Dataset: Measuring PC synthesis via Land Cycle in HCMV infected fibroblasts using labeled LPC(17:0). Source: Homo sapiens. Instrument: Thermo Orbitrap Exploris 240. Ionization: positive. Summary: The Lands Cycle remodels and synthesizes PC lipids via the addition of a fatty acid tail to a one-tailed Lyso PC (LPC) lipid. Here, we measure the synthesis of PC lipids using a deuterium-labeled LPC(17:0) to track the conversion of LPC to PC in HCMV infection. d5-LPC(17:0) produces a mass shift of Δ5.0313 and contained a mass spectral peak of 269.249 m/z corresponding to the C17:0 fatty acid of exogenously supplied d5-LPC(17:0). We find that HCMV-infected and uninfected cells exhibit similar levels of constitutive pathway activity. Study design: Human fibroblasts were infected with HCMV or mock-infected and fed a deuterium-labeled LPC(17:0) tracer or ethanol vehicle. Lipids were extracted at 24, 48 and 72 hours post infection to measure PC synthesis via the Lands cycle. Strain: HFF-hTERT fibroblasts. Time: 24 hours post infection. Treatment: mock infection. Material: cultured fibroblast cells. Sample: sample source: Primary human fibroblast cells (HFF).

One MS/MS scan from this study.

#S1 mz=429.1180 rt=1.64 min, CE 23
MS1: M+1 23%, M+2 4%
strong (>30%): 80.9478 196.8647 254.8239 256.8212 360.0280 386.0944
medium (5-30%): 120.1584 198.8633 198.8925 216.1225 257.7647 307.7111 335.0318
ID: Best ion formula, uncertain: C22H21O9+. A better scan would help confirm this. Some main peaks are unassigned, so the spectrum may be mixed.
